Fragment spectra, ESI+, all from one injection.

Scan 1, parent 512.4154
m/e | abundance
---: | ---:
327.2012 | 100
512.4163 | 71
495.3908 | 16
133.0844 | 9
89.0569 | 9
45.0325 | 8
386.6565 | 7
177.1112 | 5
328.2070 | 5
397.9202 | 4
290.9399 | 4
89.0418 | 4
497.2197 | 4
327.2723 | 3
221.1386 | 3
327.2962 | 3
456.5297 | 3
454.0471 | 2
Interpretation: C26H58NO8+; most likely C26H54O8 as [M+NH4]+. No structure assigned. A better scan would help confirm this. Estimated probability 0.81. Observed at 3.5 min.
Annotated peaks: 45.0325: C2H5O+; 133.0844: C6H13O3+; 177.1112: C8H17O4+; 327.2012: C14H31O8+ loss of C12H27N; 495.3908: C26H55O8+ loss of NH3; 512.4163: C26H58NO8+ precursor
Possible structures for C26H54O8 [M+NH4]+ (probability): Dodecylheptaglycol, CCCCCCCCCCCCOCCOCCOCCOCCOCCOCCOCCO 0.39; none of these 0.61

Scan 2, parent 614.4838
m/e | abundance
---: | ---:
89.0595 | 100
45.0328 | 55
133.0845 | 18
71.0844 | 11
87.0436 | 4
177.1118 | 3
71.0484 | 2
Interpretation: C31H68NO10+; most likely C31H64O10 as [M+NH4]+. No structure assigned. Estimated probability 0.81. Observed at 3.8 min.
Annotated peaks: 45.0328: C2H5O+; 71.0844: C5H11+; 89.0595: C4H9O2+; 133.0845: C6H13O3+
Possible structures for C31H64O10 [M+NH4]+ (probability): CCCCCCCCCCCCCOCCOCCOCCOCCOCCOCCOCCOCCOCCO 0.33; CC(C)CCCCCCCCCCOCCOCCOCCOCCOCCOCCOCCOCCOCCO 0.05; none of these 0.62

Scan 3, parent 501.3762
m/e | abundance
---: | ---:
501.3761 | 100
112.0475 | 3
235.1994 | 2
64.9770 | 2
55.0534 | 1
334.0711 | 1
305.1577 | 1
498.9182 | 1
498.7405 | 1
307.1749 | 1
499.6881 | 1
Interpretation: Tentative composition C26H54NaO7+. Observed at 4.4 min.

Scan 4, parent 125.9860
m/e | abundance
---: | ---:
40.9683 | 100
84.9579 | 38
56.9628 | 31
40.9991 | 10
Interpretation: Reads as inorganic or metal-containing ion. A better scan would help confirm this. Estimated probability 0.61. Observed at 4.5 min.

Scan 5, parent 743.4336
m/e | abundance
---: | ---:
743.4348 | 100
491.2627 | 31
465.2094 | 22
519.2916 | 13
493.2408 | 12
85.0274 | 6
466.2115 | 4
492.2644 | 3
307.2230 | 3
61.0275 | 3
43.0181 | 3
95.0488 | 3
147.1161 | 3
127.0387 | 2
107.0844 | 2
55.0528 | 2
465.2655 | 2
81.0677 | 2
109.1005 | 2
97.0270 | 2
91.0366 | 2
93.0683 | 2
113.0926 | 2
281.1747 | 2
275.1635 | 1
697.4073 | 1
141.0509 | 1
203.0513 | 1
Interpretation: Tentative formulas, best first: C40H64NaO11+ 0.12. Observed at 6.0 min.

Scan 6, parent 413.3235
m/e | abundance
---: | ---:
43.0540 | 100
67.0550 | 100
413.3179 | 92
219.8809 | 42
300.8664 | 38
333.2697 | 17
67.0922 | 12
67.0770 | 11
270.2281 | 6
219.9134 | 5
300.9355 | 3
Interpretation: Unassigned. Observed at 6.3 min.

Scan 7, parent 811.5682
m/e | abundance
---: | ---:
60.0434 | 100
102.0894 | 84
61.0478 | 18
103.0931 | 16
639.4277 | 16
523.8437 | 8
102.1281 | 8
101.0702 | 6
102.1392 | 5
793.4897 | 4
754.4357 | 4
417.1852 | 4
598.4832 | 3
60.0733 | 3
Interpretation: No confident match or formula. Observed at 9.7 min.

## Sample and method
Source: Thapsia garganica
Preparation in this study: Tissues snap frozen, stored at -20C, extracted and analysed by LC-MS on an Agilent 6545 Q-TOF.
Title: Thapsia Chemical Defense
